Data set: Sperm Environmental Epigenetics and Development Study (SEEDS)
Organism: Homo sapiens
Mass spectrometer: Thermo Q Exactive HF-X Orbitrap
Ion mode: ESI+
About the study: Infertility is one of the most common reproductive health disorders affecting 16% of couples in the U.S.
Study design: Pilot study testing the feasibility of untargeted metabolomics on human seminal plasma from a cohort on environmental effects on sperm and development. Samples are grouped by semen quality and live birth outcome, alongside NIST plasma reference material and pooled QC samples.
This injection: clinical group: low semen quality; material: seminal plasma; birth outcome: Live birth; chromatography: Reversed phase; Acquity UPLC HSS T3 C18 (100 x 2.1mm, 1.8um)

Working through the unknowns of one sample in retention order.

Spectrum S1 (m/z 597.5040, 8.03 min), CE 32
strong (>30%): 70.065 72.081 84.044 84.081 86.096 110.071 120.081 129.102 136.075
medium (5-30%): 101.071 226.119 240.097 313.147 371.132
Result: By mass alone: 129.102 C6H13N2O+, 120.081 C8H10N+, 110.071 C5H8N3+, 101.071 C4H9N2O+, 86.096 C5H12N+, 84.081 C5H10N+, 84.044 C4H6NO+, 72.081 C4H10N+, 70.065 C4H8N+. Possible markers: 120.081 (phenylalanine immonium), 110.071 (histidine immonium), 86.096 (leucine or isoleucine immonium). No formula scored well. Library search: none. The spectrum may be mixed.

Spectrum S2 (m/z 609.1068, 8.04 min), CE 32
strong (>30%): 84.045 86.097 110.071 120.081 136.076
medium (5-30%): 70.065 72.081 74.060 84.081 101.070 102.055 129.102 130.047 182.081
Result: By mass alone: 136.076 C8H10NO+, 129.102 C6H13N2O+, 120.081 C8H10N+, 110.071 C5H8N3+, 102.055 C4H8NO2+, 86.097 C5H12N+, 84.081 C5H10N+, 84.045 C4H6NO+, 74.060 C3H8NO+, 72.081 C4H10N+, 70.065 C4H8N+. Possible markers: 136.076 (tyrosine immonium), 120.081 (phenylalanine immonium), 110.071 (histidine immonium). No formula scored well. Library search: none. The spectrum may be mixed.

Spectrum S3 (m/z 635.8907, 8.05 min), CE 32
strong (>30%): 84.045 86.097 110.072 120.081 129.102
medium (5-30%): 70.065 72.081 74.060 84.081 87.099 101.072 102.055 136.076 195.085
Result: By mass alone: 136.076 C8H10NO+, 129.102 C6H13N2O+, 120.081 C8H10N+, 110.072 C5H8N3+, 102.055 C4H8NO2+, 101.072 C4H9N2O+, 86.097 C5H12N+, 84.081 C5H10N+, 84.045 C4H6NO+, 74.060 C3H8NO+, 72.081 C4H10N+, 70.065 C4H8N+. Possible markers: 136.076 (tyrosine immonium), 120.081 (phenylalanine immonium), 110.072 (histidine immonium). No formula scored well. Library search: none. The spectrum may be mixed.

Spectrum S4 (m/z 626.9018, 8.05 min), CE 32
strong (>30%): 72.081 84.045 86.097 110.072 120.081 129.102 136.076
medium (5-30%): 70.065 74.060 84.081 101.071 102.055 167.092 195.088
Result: By mass alone: 136.076 C8H10NO+, 129.102 C6H13N2O+, 120.081 C8H10N+, 110.072 C5H8N3+, 102.055 C4H8NO2+, 101.071 C4H9N2O+, 86.097 C5H12N+, 84.081 C5H10N+, 84.045 C4H6NO+, 74.060 C3H8NO+, 72.081 C4H10N+, 70.065 C4H8N+. Possible markers: 136.076 (tyrosine immonium), 120.081 (phenylalanine immonium), 110.072 (histidine immonium). No formula scored well. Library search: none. The spectrum may be mixed.

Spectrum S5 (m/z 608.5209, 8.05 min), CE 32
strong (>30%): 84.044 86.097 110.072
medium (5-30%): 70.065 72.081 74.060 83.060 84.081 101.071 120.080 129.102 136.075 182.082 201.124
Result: By mass alone: 120.080 C8H10N+, 110.072 C5H8N3+, 101.071 C4H9N2O+, 86.097 C5H12N+, 84.081 C5H10N+, 84.044 C4H6NO+, 83.060 C4H7N2+, 74.060 C3H8NO+, 72.081 C4H10N+, 70.065 C4H8N+. Possible markers: 120.080 (phenylalanine immonium), 110.072 (histidine immonium), 86.097 (leucine or isoleucine immonium). No formula scored well. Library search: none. The spectrum may be mixed.

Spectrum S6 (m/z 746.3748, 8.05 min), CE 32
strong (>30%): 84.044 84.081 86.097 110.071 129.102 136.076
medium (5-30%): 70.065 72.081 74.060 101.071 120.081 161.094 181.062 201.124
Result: By mass alone: 136.076 C8H10NO+, 129.102 C6H13N2O+, 120.081 C8H10N+, 110.071 C5H8N3+, 101.071 C4H9N2O+, 86.097 C5H12N+, 84.081 C5H10N+, 84.044 C4H6NO+, 74.060 C3H8NO+, 72.081 C4H10N+, 70.065 C4H8N+. Possible markers: 136.076 (tyrosine immonium), 120.081 (phenylalanine immonium), 110.071 (histidine immonium). No formula scored well. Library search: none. The spectrum may be mixed.

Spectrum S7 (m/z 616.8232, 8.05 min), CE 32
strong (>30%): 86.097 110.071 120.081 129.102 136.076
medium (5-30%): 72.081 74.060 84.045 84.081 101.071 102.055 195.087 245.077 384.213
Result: By mass alone: 136.076 C8H10NO+, 129.102 C6H13N2O+, 120.081 C8H10N+, 110.071 C5H8N3+, 102.055 C4H8NO2+, 101.071 C4H9N2O+, 86.097 C5H12N+, 84.081 C5H10N+, 84.045 C4H6NO+, 74.060 C3H8NO+, 72.081 C4H10N+. Possible markers: 136.076 (tyrosine immonium), 120.081 (phenylalanine immonium), 110.071 (histidine immonium). No formula scored well. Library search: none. The spectrum may be mixed.

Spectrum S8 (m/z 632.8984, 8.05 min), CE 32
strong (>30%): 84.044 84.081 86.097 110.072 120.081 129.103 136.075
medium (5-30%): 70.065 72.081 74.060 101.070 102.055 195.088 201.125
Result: By mass alone: 129.103 C6H13N2O+, 120.081 C8H10N+, 110.072 C5H8N3+, 102.055 C4H8NO2+, 86.097 C5H12N+, 84.081 C5H10N+, 84.044 C4H6NO+, 74.060 C3H8NO+, 72.081 C4H10N+, 70.065 C4H8N+. Possible markers: 120.081 (phenylalanine immonium), 110.072 (histidine immonium), 86.097 (leucine or isoleucine immonium). No formula scored well. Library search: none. The spectrum may be mixed.

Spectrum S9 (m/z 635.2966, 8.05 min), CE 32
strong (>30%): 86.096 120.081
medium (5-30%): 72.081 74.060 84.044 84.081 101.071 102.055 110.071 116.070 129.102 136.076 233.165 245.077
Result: By mass alone: 136.076 C8H10NO+, 129.102 C6H13N2O+, 120.081 C8H10N+, 116.070 C5H10NO2+, 110.071 C5H8N3+, 102.055 C4H8NO2+, 101.071 C4H9N2O+, 86.096 C5H12N+, 84.081 C5H10N+, 84.044 C4H6NO+, 74.060 C3H8NO+, 72.081 C4H10N+. Possible markers: 136.076 (tyrosine immonium), 120.081 (phenylalanine immonium), 110.071 (histidine immonium). No formula scored well. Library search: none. The spectrum may be mixed.

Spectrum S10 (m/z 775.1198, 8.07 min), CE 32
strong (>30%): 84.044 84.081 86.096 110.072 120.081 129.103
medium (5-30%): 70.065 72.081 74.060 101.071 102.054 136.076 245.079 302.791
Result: By mass alone: 136.076 C8H10NO+, 129.103 C6H13N2O+, 120.081 C8H10N+, 110.072 C5H8N3+, 101.071 C4H9N2O+, 86.096 C5H12N+, 84.081 C5H10N+, 84.044 C4H6NO+, 74.060 C3H8NO+, 72.081 C4H10N+, 70.065 C4H8N+. Possible markers: 136.076 (tyrosine immonium), 120.081 (phenylalanine immonium), 110.072 (histidine immonium). No formula scored well. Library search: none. The spectrum may be mixed.

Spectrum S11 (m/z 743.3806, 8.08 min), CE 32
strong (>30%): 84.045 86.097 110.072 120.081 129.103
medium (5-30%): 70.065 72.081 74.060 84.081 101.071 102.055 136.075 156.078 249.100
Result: By mass alone: 129.103 C6H13N2O+, 120.081 C8H10N+, 110.072 C5H8N3+, 102.055 C4H8NO2+, 101.071 C4H9N2O+, 86.097 C5H12N+, 84.081 C5H10N+, 84.045 C4H6NO+, 74.060 C3H8NO+, 72.081 C4H10N+, 70.065 C4H8N+. Possible markers: 120.081 (phenylalanine immonium), 110.072 (histidine immonium), 86.097 (leucine or isoleucine immonium). Candidate ion formulas, none certain: C45H51N4O6+, score 0.09. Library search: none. The spectrum may be mixed.

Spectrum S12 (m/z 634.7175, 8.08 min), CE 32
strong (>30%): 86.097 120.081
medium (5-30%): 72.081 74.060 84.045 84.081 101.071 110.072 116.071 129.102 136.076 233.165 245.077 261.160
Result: By mass alone: 136.076 C8H10NO+, 129.102 C6H13N2O+, 120.081 C8H10N+, 116.071 C5H10NO2+, 110.072 C5H8N3+, 101.071 C4H9N2O+, 86.097 C5H12N+, 84.081 C5H10N+, 84.045 C4H6NO+, 74.060 C3H8NO+, 72.081 C4H10N+. Possible markers: 136.076 (tyrosine immonium), 120.081 (phenylalanine immonium), 110.072 (histidine immonium). No formula scored well. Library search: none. The spectrum may be mixed.

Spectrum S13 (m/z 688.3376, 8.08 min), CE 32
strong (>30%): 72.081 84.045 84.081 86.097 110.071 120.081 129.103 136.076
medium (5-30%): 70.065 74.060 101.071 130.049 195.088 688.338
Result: By mass alone: 136.076 C8H10NO+, 129.103 C6H13N2O+, 120.081 C8H10N+, 110.071 C5H8N3+, 101.071 C4H9N2O+, 86.097 C5H12N+, 84.081 C5H10N+, 84.045 C4H6NO+, 74.060 C3H8NO+, 72.081 C4H10N+, 70.065 C4H8N+. Possible markers: 136.076 (tyrosine immonium), 120.081 (phenylalanine immonium), 110.071 (histidine immonium). No formula scored well. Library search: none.

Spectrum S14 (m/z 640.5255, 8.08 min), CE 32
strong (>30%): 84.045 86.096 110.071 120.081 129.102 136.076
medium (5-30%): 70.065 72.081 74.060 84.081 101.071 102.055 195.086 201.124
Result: By mass alone: 136.076 C8H10NO+, 129.102 C6H13N2O+, 120.081 C8H10N+, 110.071 C5H8N3+, 102.055 C4H8NO2+, 101.071 C4H9N2O+, 86.096 C5H12N+, 84.081 C5H10N+, 84.045 C4H6NO+, 74.060 C3H8NO+, 72.081 C4H10N+, 70.065 C4H8N+. Possible markers: 136.076 (tyrosine immonium), 120.081 (phenylalanine immonium), 110.071 (histidine immonium). Candidate ion formulas, none certain: C36H70N3O6+, score 0.19. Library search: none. The spectrum may be mixed.

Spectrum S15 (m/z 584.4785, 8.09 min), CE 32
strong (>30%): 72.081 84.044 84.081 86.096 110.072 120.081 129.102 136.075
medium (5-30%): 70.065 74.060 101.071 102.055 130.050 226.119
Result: By mass alone: 136.075 C8H10NO+, 130.050 C5H8NO3+, 129.102 C6H13N2O+, 120.081 C8H10N+, 110.072 C5H8N3+, 102.055 C4H8NO2+, 101.071 C4H9N2O+, 86.096 C5H12N+, 84.081 C5H10N+, 84.044 C4H6NO+, 74.060 C3H8NO+, 72.081 C4H10N+, 70.065 C4H8N+. Possible markers: 136.075 (tyrosine immonium), 120.081 (phenylalanine immonium), 110.072 (histidine immonium). Candidate ion formulas, none certain: C36H62N3O3+, score 0.17. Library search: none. The spectrum may be mixed.

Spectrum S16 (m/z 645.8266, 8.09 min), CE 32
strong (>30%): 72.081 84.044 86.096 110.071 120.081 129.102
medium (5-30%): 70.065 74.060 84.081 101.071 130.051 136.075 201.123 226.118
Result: By mass alone: 120.081 C8H10N+, 110.071 C5H8N3+, 101.071 C4H9N2O+, 86.096 C5H12N+, 84.081 C5H10N+, 84.044 C4H6NO+, 74.060 C3H8NO+, 72.081 C4H10N+, 70.065 C4H8N+. Possible markers: 120.081 (phenylalanine immonium), 110.071 (histidine immonium), 86.096 (leucine or isoleucine immonium). No formula scored well. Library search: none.

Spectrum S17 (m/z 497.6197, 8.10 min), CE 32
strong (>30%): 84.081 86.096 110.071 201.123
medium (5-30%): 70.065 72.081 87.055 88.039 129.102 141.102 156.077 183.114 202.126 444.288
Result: By mass alone: 156.077 C6H10N3O2+, 141.102 C7H13N2O+, 129.102 C6H13N2O+, 110.071 C5H8N3+, 88.039 C3H6NO2+, 87.055 C3H7N2O+, 86.096 C5H12N+, 84.081 C5H10N+, 72.081 C4H10N+, 70.065 C4H8N+. Possible markers: 110.071 (histidine immonium), 86.096 (leucine or isoleucine immonium), 84.081 (lysine or pipecolate immonium). No formula scored well. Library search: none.

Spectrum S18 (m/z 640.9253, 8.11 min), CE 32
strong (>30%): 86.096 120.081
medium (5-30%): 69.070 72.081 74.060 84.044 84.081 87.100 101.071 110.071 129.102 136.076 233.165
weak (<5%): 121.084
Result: By mass alone: 136.076 C8H10NO+, 129.102 C6H13N2O+, 120.081 C8H10N+, 110.071 C5H8N3+, 101.071 C4H9N2O+, 86.096 C5H12N+, 84.081 C5H10N+, 84.044 C4H6NO+, 74.060 C3H8NO+, 72.081 C4H10N+, 69.070 C5H9+. Possible markers: 136.076 (tyrosine immonium), 120.081 (phenylalanine immonium), 110.071 (histidine immonium). No formula scored well. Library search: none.

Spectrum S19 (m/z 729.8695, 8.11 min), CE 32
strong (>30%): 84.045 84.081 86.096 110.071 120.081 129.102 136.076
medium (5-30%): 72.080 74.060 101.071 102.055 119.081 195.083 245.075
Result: By mass alone: 136.076 C8H10NO+, 129.102 C6H13N2O+, 120.081 C8H10N+, 119.081 C4H11N2O2+, 110.071 C5H8N3+, 102.055 C4H8NO2+, 101.071 C4H9N2O+, 86.096 C5H12N+, 84.081 C5H10N+, 84.045 C4H6NO+, 74.060 C3H8NO+, 72.080 C4H10N+. Possible markers: 136.076 (tyrosine immonium), 120.081 (phenylalanine immonium), 110.071 (histidine immonium). No formula scored well. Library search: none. The spectrum may be mixed.

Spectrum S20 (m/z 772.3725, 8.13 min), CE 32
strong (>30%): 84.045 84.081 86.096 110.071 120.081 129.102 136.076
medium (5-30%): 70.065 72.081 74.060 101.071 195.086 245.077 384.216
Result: By mass alone: 136.076 C8H10NO+, 129.102 C6H13N2O+, 120.081 C8H10N+, 110.071 C5H8N3+, 101.071 C4H9N2O+, 86.096 C5H12N+, 84.081 C5H10N+, 84.045 C4H6NO+, 74.060 C3H8NO+, 72.081 C4H10N+, 70.065 C4H8N+. Possible markers: 136.076 (tyrosine immonium), 120.081 (phenylalanine immonium), 110.071 (histidine immonium). No formula scored well. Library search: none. The spectrum may be mixed.

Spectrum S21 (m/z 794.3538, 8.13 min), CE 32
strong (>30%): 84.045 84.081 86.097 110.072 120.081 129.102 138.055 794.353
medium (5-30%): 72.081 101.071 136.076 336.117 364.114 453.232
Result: By mass alone: 138.055 C7H8NO2+, 136.076 C8H10NO+, 129.102 C6H13N2O+, 120.081 C8H10N+, 110.072 C5H8N3+, 101.071 C4H9N2O+, 86.097 C5H12N+, 84.081 C5H10N+, 84.045 C4H6NO+, 72.081 C4H10N+. Possible markers: 136.076 (tyrosine immonium), 120.081 (phenylalanine immonium), 110.072 (histidine immonium). No formula scored well. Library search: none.

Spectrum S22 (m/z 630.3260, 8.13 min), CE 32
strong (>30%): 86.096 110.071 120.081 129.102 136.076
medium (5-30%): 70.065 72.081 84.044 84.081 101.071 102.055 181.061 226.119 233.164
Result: By mass alone: 136.076 C8H10NO+, 129.102 C6H13N2O+, 120.081 C8H10N+, 110.071 C5H8N3+, 102.055 C4H8NO2+, 101.071 C4H9N2O+, 86.096 C5H12N+, 84.081 C5H10N+, 84.044 C4H6NO+, 72.081 C4H10N+, 70.065 C4H8N+. Possible markers: 136.076 (tyrosine immonium), 120.081 (phenylalanine immonium), 110.071 (histidine immonium). No formula scored well. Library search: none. The spectrum may be mixed.

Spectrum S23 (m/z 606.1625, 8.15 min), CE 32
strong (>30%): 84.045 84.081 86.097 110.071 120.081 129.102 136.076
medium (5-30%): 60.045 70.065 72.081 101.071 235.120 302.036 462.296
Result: By mass alone: 136.076 C8H10NO+, 120.081 C8H10N+, 110.071 C5H8N3+, 101.071 C4H9N2O+, 86.097 C5H12N+, 84.081 C5H10N+, 84.045 C4H6NO+, 72.081 C4H10N+, 70.065 C4H8N+. Possible markers: 136.076 (tyrosine immonium), 120.081 (phenylalanine immonium), 110.071 (histidine immonium). Candidate ion formulas, none certain: C19H32N3O19+, score 0.27. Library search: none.

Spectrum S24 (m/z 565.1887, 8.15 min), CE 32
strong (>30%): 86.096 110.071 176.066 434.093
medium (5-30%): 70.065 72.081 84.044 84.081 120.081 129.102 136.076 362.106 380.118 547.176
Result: By mass alone: 136.076 C8H10NO+, 129.102 C6H13N2O+, 120.081 C8H10N+, 110.071 C5H8N3+, 86.096 C5H12N+, 84.081 C5H10N+, 84.044 C4H6NO+, 72.081 C4H10N+, 70.065 C4H8N+. Possible markers: 136.076 (tyrosine immonium), 110.071 (histidine immonium), 86.096 (leucine or isoleucine immonium). No formula scored well. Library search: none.

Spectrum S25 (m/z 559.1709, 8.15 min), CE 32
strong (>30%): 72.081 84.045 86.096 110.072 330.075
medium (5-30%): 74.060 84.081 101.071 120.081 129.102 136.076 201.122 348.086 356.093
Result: Losses from the precursor: C8H13NO5 to 356.093. By mass alone: 136.076 C8H10NO+, 129.102 C6H13N2O+, 120.081 C8H10N+, 110.072 C5H8N3+, 101.071 C4H9N2O+, 86.096 C5H12N+, 84.081 C5H10N+, 84.045 C4H6NO+, 74.060 C3H8NO+, 72.081 C4H10N+. Possible markers: 120.081 (phenylalanine immonium), 110.072 (histidine immonium), 86.096 (leucine or isoleucine immonium). No formula scored well. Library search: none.

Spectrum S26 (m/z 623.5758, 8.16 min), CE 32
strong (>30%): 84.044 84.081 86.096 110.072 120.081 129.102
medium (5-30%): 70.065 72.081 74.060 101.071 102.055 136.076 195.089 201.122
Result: By mass alone: 136.076 C8H10NO+, 129.102 C6H13N2O+, 120.081 C8H10N+, 102.055 C4H8NO2+, 101.071 C4H9N2O+, 86.096 C5H12N+, 84.081 C5H10N+, 84.044 C4H6NO+, 74.060 C3H8NO+, 72.081 C4H10N+, 70.065 C4H8N+. Possible markers: 136.076 (tyrosine immonium), 120.081 (phenylalanine immonium), 86.096 (leucine or isoleucine immonium). No formula scored well. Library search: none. The spectrum may be mixed.

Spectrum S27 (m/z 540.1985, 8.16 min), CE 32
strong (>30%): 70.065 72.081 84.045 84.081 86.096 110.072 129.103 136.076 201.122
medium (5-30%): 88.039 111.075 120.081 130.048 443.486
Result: By mass alone: 136.076 C8H10NO+, 120.081 C8H10N+, 110.072 C5H8N3+, 88.039 C3H6NO2+, 86.096 C5H12N+, 84.081 C5H10N+, 84.045 C4H6NO+, 72.081 C4H10N+, 70.065 C4H8N+. Possible markers: 136.076 (tyrosine immonium), 120.081 (phenylalanine immonium), 110.072 (histidine immonium). No formula scored well. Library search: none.

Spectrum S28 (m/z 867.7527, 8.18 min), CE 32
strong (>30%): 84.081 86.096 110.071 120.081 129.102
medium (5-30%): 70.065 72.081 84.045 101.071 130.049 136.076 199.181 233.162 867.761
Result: By mass alone: 136.076 C8H10NO+, 129.102 C6H13N2O+, 120.081 C8H10N+, 110.071 C5H8N3+, 101.071 C4H9N2O+, 86.096 C5H12N+, 84.081 C5H10N+, 84.045 C4H6NO+, 72.081 C4H10N+, 70.065 C4H8N+. Possible markers: 136.076 (tyrosine immonium), 120.081 (phenylalanine immonium), 110.071 (histidine immonium). No formula scored well. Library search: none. The spectrum may be mixed.

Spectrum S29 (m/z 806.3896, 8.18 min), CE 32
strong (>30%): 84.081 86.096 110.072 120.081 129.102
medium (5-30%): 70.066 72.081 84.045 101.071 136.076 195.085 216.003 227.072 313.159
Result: By mass alone: 136.076 C8H10NO+, 129.102 C6H13N2O+, 120.081 C8H10N+, 110.072 C5H8N3+, 101.071 C4H9N2O+, 86.096 C5H12N+, 84.081 C5H10N+, 84.045 C4H6NO+, 72.081 C4H10N+, 70.066 C4H8N+. Possible markers: 136.076 (tyrosine immonium), 120.081 (phenylalanine immonium), 110.072 (histidine immonium). No formula scored well. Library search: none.
